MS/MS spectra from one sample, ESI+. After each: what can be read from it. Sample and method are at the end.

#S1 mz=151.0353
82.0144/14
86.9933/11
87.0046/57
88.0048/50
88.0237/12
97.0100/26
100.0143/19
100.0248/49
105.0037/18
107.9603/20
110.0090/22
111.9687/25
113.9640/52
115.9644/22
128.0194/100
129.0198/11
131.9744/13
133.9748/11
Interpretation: Probably not a sample metabolite as such: magnesium adduct ion, MgC5H7N2O2+. tR 505 s.

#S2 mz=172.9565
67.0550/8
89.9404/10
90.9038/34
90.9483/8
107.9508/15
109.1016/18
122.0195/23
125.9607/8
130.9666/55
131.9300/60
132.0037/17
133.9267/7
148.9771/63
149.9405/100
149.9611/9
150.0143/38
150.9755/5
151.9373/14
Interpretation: Likely inorganic or metal-containing ion. tR 505 s.

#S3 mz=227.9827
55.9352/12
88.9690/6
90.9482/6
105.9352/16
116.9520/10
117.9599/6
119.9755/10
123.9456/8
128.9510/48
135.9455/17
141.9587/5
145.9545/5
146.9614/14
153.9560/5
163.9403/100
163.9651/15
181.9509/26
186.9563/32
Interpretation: Likely inorganic or metal-containing ion. tR 505 s.

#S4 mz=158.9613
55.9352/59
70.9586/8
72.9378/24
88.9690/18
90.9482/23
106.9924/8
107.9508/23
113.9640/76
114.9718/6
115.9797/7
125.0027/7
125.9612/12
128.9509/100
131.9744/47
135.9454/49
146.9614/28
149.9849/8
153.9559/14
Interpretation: Likely inorganic or metal-containing ion. tR 506 s.

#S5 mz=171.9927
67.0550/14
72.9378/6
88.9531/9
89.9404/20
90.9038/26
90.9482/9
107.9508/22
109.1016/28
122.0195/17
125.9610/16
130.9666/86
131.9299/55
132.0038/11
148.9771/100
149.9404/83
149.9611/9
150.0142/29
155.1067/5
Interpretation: Likely inorganic or metal-containing ion. tR 506 s.

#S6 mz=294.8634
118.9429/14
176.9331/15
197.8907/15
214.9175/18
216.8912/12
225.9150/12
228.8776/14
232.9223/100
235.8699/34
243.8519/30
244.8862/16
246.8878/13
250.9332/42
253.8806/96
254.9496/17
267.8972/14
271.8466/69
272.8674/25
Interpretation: Likely inorganic or metal-containing ion. tR 506 s.

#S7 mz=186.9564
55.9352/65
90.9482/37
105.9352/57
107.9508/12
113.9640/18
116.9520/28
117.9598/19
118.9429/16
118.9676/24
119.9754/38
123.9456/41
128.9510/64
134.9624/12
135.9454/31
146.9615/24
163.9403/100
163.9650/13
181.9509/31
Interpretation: Likely inorganic or metal-containing ion. tR 507 s.

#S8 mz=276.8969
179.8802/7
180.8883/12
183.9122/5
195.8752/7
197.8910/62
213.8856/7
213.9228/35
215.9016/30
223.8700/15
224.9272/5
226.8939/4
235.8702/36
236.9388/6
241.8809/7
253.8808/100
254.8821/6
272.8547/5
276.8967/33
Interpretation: Likely inorganic or metal-containing ion. tR 507 s.

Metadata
Instrument: Q Exactive
Study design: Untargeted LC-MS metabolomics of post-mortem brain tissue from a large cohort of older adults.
Run type: blank
Data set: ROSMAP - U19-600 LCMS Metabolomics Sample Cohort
